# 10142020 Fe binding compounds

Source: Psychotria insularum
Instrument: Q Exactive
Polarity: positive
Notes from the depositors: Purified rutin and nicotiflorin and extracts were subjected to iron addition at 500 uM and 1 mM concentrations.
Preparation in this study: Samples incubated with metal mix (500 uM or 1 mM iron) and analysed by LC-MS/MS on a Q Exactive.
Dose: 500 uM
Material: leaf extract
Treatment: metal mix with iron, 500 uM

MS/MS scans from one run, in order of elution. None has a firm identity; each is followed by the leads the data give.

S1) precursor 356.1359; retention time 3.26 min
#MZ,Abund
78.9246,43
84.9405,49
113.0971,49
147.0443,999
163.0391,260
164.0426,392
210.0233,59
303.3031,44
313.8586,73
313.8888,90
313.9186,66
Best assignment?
Unassigned.

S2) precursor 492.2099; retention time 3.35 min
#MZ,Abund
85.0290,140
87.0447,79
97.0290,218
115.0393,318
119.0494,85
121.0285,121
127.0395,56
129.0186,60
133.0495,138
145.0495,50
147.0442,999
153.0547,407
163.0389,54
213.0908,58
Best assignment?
Small ions: 127.0395 C6H7O3+, 115.0393 C5H7O3+, 97.0290 C5H5O2+, 87.0447 C4H7O2+, 85.0290 C4H5O2+.

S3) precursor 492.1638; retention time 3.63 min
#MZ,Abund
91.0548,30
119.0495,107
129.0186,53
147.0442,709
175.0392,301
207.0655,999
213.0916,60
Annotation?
Candidate ion formulas, none certain: C20H31NO11P+ (score 0.33, explains 100%).

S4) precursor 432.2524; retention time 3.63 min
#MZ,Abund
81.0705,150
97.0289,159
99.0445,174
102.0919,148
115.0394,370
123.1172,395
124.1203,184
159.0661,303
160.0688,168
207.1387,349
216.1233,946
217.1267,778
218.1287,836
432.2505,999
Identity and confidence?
Small ions: 123.1172 C9H15+, 115.0394 C5H7O3+, 102.0919 C5H12NO+, 99.0445 C5H7O2+, 97.0289 C5H5O2+, 81.0705 C6H9+. Candidate ion formulas, none certain: C20H38N3O5S+ (score 0.15, explains 84%).

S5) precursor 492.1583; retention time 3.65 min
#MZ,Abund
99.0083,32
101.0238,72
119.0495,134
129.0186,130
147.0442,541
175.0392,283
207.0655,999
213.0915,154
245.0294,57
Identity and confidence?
Small ions: 101.0238 C4H5O3+. Candidate ion formulas, none certain: C26H26N3O5S+ (score 0.13, explains 95%).

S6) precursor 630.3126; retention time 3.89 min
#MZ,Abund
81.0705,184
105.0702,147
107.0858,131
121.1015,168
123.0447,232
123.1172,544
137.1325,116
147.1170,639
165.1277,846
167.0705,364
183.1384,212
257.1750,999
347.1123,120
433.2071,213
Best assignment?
C30H48NO13+; most likely C30H44O13 as [M+NH4]+. No structure assigned. Confidence 0.77.
Peak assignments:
  433.2071 = C20H33O10+
  257.1750 = C14H25O4+
  183.1384 = C11H19O2+
  167.0705 = C9H11O3+
  165.1277 = C11H17O+
  147.1170 = C11H15+
  137.1325 = C10H17+
  123.1172 = C9H15+
  123.0447 = C7H7O2+
  121.1015 = C9H13+
  107.0858 = C8H11+
  105.0702 = C8H9+
  81.0705 = C6H9+

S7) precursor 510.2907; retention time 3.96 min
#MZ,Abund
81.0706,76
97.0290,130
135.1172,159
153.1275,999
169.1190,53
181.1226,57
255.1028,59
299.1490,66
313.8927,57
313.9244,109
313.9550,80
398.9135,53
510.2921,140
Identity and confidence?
Small ions: 135.1172 C10H15+, 97.0290 C5H5O2+, 81.0706 C6H9+.

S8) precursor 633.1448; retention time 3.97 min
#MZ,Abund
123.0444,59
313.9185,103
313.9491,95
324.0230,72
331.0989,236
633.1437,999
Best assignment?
Best ion formula, uncertain: C27H30NaO16+. Confidence 0.51.
Ranked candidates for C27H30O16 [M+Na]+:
  RUTIN, CC1OC(OCC2OC(Oc3c(-c4ccc(O)c(O)c4)oc4cc(O)cc(O)c4c3=O)C(O)C(O)C2O)C(O)C(O)C1O 30%
  none of these 70%
Peak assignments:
  633.1437 = precursor
  331.0989 = C21H15O4+
  123.0444 = C7H7O2+

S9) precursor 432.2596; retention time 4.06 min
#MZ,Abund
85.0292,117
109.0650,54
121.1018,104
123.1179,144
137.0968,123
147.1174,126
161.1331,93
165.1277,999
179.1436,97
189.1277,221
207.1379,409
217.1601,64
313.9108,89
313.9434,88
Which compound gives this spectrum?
C21H38NO8+; most likely C21H34O8 as [M+NH4]+. No structure assigned. Confidence 0.71.
Peak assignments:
  217.1601 = C15H21O+
  207.1379 = C13H19O2+
  189.1277 = C13H17O+
  179.1436 = C12H19O+
  165.1277 = C11H17O+
  161.1331 = C12H17+
  147.1174 = C11H15+
  137.0968 = C9H13O+
  123.1179 = C9H15+
  121.1018 = C9H13+
  109.0650 = C7H9O+
  85.0292 = C4H5O2+

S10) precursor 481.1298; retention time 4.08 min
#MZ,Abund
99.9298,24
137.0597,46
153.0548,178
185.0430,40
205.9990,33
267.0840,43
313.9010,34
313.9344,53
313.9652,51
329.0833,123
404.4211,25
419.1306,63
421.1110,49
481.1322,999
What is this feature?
Best ion formula, uncertain: C20H26NaO12+. This ion alone may not settle the call.

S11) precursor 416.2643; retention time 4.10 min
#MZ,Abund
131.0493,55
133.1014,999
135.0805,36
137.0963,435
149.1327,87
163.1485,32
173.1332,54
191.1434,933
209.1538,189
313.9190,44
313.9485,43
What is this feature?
C21H38NO7+; most likely C21H34O7 as [M+NH4]+. No structure assigned. Confidence 0.74.
Peak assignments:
  209.1538 = C13H21O2+
  191.1434 = C13H19O+
  173.1332 = C13H17+
  149.1327 = C11H17+
  137.0963 = C9H13O+
  133.1014 = C10H13+
  131.0493 = C9H7O+

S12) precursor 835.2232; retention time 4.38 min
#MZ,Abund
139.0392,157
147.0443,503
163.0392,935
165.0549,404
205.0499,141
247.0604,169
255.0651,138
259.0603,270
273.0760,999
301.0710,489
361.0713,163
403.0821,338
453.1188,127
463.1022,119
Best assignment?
[M+H]+ of C45H38O16; a weak lead is Oc1ccc(C2c3c4c(c(O)c(C5c6ccc(O)cc6OC(c6ccc(O)c(O)c6)C5O)c3OC(c3ccc(O)c(O)c3)C2O)CC(O)C(c2ccc(O)c(O)c2)O4)c(O)c1 or something close to it. Likely class: Flavonoids. Confidence 0.52.
Ranked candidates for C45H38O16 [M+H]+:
  Fisetinidol-(4beta->8)-catechin-(6->4beta)-ent-fisetinidol, Oc1ccc2c(c1)OC(c1ccc(O)c(O)c1)C(O)C2c1c(O)c2c(c(C3c4ccc(O)cc4OC(c4ccc(O)c(O)c4)C3O)c1O)OC(c1ccc(O)c(O)c1)C(O)C2 14%
  Oc1ccc(C2c3c(O)c(C4c5ccc(O)cc5OC(c5ccc(O)c(O)c5)C4O)c4c(c3OC(c3ccc(O)c(O)c3)C2O)CC(O)C(c2ccc(O)c(O)c2)O4)c(O)c1 7%
  Oc1ccc(C2c3c4c(c(O)c(C5c6ccc(O)cc6OC(c6ccc(O)c(O)c6)C5O)c3OC(c3ccc(O)c(O)c3)C2O)CC(O)C(c2ccc(O)c(O)c2)O4)c(O)c1 4%
  none of these 75%
Peak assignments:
  463.1022 = C25H19O9+
  453.1188 = C24H21O9+
  403.0821 = C23H15O7+
  361.0713 = C21H13O6+
  301.0710 = C16H13O6+
  273.0760 = C15H13O5+
  259.0603 = C14H11O5+
  255.0651 = C15H11O4+
  247.0604 = C13H11O5+
  205.0499 = C11H9O4+
  165.0549 = C9H9O3+
  163.0392 = C9H7O3+
  147.0443 = C9H7O2+
  139.0392 = C7H7O3+

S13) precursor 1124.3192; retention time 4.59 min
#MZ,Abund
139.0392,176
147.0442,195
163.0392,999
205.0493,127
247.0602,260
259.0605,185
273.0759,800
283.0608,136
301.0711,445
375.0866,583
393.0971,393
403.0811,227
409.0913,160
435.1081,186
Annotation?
C60H54NO21+; most likely C60H50O21 as [M+NH4]+. No structure assigned. Likely class: Flavonoids. Confidence 0.80.
Ranked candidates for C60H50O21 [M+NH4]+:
  Oc1ccc2c(c1)OC(c1ccc(O)c(O)c1)C(O)C2c1cc2c(cc1O)OC(c1ccc(O)c(O)c1)C(O)C2c1c(O)c(C2c3ccc(O)cc3OC(c3ccc(O)c(O)c3)C2O)c(O)c2c1OC(c1ccc(O)c(O)c1)C(O)C2 14%
  Oc1ccc2c(c1)OC(c1ccc(O)c(O)c1)C(O)C2c1cc2c(cc1O)OC(c1ccc(O)c(O)c1)C(O)C2c1cc2c(cc1O)OC(c1ccc(O)c(O)c1)C(O)C2c1c(O)cc2c(c1O)CC(O)C(c1ccc(O)c(O)c1)O2 7%
  Oc1ccc2c(c1)OC(c1ccc(O)c(O)c1)C(O)C2c1cc2c(cc1O)OC(c1ccc(O)c(O)c1)C(O)C2c1c(O)c2c(c(C3c4ccc(O)cc4OC(c4ccc(O)c(O)c4)C3O)c1O)OC(c1ccc(O)c(O)c1)C(O)C2 4%
  none of these 75%
Peak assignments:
  435.1081 = C24H19O8+
  403.0811 = C23H15O7+
  393.0971 = C22H17O7+
  375.0866 = C22H15O6+
  301.0711 = C16H13O6+
  283.0608 = C16H11O5+
  273.0759 = C15H13O5+
  259.0605 = C14H11O5+
  247.0602 = C13H11O5+
  205.0493 = C11H9O4+
  163.0392 = C9H7O3+
  147.0442 = C9H7O2+
  139.0392 = C7H7O3+

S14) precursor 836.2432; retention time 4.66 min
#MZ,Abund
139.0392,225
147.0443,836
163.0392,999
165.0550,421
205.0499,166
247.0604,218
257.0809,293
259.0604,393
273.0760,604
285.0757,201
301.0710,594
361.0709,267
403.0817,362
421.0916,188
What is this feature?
Small ions: 139.0392 C7H7O3+.

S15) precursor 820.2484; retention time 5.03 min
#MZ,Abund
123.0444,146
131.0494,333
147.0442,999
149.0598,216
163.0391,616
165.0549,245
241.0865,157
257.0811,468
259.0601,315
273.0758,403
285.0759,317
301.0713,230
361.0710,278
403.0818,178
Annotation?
Small ions: 123.0444 C7H7O2+.

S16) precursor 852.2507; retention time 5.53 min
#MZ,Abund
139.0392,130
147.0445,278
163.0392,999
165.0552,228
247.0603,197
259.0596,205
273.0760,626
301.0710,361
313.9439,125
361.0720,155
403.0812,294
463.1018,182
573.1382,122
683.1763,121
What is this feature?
[M+NH4]+ of C45H38O16; a weak lead is Oc1ccc(C2c3c4c(c(O)c(C5c6ccc(O)cc6OC(c6ccc(O)c(O)c6)C5O)c3OC(c3ccc(O)c(O)c3)C2O)CC(O)C(c2ccc(O)c(O)c2)O4)c(O)c1 or something close to it. Likely class: Flavonoids. Confidence 0.52.
Ranked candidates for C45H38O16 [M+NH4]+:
  Fisetinidol-(4beta->8)-catechin-(6->4beta)-ent-fisetinidol, Oc1ccc2c(c1)OC(c1ccc(O)c(O)c1)C(O)C2c1c(O)c2c(c(C3c4ccc(O)cc4OC(c4ccc(O)c(O)c4)C3O)c1O)OC(c1ccc(O)c(O)c1)C(O)C2 19%
  Oc1ccc(C2c3c(O)c(C4c5ccc(O)cc5OC(c5ccc(O)c(O)c5)C4O)c4c(c3OC(c3ccc(O)c(O)c3)C2O)CC(O)C(c2ccc(O)c(O)c2)O4)c(O)c1 10%
  Oc1ccc(C2c3c4c(c(O)c(C5c6ccc(O)cc6OC(c6ccc(O)c(O)c6)C5O)c3OC(c3ccc(O)c(O)c3)C2O)CC(O)C(c2ccc(O)c(O)c2)O4)c(O)c1 3%
  none of these 68%
Peak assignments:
  683.1763 = C37H31O13+
  403.0812 = C23H15O7+
  361.0720 = C21H13O6+
  301.0710 = C16H13O6+
  273.0760 = C15H13O5+
  247.0603 = C13H11O5+
  165.0552 = C9H9O3+
  163.0392 = C9H7O3+
  147.0445 = C9H7O2+
  139.0392 = C7H7O3+

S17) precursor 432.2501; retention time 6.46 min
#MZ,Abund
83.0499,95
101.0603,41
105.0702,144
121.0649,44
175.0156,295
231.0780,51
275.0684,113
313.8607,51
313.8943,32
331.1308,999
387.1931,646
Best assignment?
Neutral losses: C2H7N to 387.1931. Small ions: 105.0702 C8H9+, 83.0499 C5H7O+. Candidate ion formulas, none certain: C21H39NO6P+ (score 0.17, explains 81%).

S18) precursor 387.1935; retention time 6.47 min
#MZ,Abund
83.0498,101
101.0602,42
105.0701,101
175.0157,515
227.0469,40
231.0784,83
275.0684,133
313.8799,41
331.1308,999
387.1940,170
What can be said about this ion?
Neutral losses: C4H8 to 331.1308. Candidate ion formulas, none certain: C19H32O6P+ (score 0.54, explains 75%); C24H28NaO3+ (score 0.09, explains 78%). Top candidate: [M+H]+ of C19H31O6P. Assuming C19H32O6P+: assigned ions: 331.1308 C15H24O6P+, 275.0684 C11H16O6P+, 231.0784 C10H16O4P+, 227.0469 C10H12O4P+, 175.0157 C6H8O4P+, 105.0701 C8H9+, 101.0602 C5H9O2+, 83.0498 C5H7O+.

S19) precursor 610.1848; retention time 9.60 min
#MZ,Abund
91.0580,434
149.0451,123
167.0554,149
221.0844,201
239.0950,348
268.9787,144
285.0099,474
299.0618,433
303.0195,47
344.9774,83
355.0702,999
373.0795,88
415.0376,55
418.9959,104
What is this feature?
Likely siloxane background ion. Confidence 0.95.
